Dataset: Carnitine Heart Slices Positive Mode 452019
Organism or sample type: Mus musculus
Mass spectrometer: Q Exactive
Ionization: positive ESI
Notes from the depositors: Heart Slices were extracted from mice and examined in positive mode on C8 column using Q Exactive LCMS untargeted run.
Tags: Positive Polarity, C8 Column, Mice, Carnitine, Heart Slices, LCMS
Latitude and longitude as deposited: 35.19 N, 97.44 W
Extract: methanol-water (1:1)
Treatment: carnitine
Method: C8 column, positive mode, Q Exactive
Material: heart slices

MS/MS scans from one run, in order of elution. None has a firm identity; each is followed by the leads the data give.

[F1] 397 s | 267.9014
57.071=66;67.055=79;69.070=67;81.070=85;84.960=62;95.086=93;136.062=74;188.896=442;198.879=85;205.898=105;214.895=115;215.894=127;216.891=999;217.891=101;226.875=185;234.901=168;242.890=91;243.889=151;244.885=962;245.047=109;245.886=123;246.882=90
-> Likely inorganic or metal-containing ion. Confidence 0.80.

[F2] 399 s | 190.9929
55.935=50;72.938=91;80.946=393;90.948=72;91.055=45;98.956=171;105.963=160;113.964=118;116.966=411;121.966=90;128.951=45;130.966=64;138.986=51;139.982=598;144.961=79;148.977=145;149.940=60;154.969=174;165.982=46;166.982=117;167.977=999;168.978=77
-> Likely inorganic or metal-containing ion. Confidence 0.80.

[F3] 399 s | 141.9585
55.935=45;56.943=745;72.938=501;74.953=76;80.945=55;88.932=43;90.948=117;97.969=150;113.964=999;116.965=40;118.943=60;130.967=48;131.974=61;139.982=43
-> Likely inorganic or metal-containing ion. Confidence 0.80.

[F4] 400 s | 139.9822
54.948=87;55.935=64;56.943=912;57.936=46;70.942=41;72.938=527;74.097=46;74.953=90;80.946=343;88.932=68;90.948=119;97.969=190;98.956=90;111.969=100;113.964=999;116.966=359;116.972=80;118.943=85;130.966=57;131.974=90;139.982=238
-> Likely inorganic or metal-containing ion. Confidence 0.80.

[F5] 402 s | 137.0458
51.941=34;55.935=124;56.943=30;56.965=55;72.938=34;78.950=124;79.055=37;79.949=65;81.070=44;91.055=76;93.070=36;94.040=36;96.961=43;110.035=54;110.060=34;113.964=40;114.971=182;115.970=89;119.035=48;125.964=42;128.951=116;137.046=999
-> Best ion formula, uncertain: C5H5N4O+.

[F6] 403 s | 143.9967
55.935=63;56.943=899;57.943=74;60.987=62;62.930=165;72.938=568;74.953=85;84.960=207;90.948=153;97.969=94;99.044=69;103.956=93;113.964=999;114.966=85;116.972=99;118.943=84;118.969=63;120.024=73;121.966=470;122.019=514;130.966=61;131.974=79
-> Likely inorganic or metal-containing ion. Confidence 0.80.

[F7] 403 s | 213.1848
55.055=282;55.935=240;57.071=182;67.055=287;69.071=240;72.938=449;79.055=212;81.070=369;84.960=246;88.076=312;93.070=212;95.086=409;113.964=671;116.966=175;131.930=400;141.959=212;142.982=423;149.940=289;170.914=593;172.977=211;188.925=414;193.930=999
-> Best ion formula, uncertain: C13H25O2+. Much of the strong signal is not assigned to this ion.

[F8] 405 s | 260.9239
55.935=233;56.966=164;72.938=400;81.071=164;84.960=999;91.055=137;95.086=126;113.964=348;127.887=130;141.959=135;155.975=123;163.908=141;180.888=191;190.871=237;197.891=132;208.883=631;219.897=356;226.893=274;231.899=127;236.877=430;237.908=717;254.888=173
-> Likely inorganic or metal-containing ion. Confidence 0.80.

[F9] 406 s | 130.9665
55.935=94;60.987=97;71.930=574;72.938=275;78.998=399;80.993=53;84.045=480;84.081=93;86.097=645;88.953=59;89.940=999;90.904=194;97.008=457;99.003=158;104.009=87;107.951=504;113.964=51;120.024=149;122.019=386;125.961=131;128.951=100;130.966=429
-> Probably not a sample metabolite as such: iron adduct ion, FeC2H5NO2+. Confidence 0.97.

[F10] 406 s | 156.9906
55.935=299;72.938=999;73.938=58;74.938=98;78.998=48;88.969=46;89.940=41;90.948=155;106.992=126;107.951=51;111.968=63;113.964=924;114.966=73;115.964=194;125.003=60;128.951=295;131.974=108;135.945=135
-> Likely inorganic or metal-containing ion. Confidence 0.80.

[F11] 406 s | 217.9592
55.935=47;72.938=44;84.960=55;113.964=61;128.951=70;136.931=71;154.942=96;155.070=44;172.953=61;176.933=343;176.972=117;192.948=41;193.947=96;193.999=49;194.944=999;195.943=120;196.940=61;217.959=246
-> Likely inorganic or metal-containing ion. Confidence 0.80.

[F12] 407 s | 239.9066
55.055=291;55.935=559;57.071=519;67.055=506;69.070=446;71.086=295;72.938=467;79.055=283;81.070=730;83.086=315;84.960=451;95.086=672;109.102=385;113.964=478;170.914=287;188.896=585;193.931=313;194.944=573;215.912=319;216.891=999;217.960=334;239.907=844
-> No formula scored well. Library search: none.

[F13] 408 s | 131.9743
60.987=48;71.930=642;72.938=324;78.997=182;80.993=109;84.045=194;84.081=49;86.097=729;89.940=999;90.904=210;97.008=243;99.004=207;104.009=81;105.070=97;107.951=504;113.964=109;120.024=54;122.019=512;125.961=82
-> Likely inorganic or metal-containing ion. A better scan would help confirm this. Confidence 0.77.

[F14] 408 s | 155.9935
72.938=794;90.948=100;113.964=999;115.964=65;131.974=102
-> Likely inorganic or metal-containing ion. Confidence 0.80.

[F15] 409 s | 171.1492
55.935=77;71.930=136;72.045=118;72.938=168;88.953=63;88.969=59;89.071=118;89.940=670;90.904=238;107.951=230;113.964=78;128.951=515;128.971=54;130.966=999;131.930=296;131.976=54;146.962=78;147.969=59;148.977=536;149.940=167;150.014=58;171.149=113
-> Best ion formula, uncertain: C9H19N2O+. This spectrum alone may not be enough to confirm it. Much of the strong signal is not assigned to this ion.

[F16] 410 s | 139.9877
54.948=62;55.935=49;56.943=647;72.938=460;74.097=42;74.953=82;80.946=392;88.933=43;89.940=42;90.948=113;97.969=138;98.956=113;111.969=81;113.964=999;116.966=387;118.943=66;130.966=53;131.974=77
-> Likely inorganic or metal-containing ion. Confidence 0.80.

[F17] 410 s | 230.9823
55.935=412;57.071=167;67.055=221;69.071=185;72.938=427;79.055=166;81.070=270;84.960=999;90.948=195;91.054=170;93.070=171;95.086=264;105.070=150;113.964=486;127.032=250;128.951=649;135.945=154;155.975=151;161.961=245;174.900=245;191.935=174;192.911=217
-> No formula scored well. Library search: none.

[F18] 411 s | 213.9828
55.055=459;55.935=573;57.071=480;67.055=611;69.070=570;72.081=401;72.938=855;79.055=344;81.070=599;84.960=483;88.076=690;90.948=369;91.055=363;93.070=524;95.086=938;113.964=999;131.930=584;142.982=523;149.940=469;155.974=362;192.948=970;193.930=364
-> Probably not a sample metabolite as such: iron adduct ion, FeC6H9N3Cl+. A better scan would help confirm this. Confidence 0.82.

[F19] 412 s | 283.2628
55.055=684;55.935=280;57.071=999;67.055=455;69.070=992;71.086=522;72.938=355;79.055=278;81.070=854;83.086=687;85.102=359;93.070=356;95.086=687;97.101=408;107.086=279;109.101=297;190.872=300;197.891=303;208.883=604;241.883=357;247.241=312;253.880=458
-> Likely formula C18H34O2 ([M+H]+, ion C18H35O2+). Class: Fatty Acyls. Confidence 0.84.
Peak assignments: 55.055 C4H7+; 57.071 C4H9+; 67.055 C5H7+; 69.070 C5H9+; 71.086 C5H11+; 79.055 C6H7+; 81.070 C6H9+; 83.086 C6H11+; 85.102 C6H13+ (C12H22O2 lost); 93.070 C7H9+ (C11H26O2 lost); 95.086 C7H11+ (C11H24O2 lost); 97.101 C7H13+ (C11H22O2 lost); 107.086 C8H11+ (C10H24O2 lost); 109.101 C8H13+ (C10H22O2 lost); 247.241 C18H31+ (2 H2O lost)

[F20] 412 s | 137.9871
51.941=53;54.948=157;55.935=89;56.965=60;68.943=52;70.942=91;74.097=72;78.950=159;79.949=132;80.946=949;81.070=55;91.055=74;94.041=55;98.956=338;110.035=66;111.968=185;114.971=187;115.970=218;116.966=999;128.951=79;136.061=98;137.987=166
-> Likely inorganic or metal-containing ion. A better scan would help confirm this. Confidence 0.78.

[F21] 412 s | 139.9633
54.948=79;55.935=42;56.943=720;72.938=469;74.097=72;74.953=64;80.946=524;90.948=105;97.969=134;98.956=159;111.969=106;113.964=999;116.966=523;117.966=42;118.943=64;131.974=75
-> Likely inorganic or metal-containing ion. Confidence 0.80.

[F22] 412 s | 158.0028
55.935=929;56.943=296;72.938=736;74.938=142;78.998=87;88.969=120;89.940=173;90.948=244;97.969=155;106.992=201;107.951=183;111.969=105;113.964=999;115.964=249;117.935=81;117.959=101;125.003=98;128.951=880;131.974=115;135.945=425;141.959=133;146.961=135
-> Likely inorganic or metal-containing ion. Confidence 0.80.
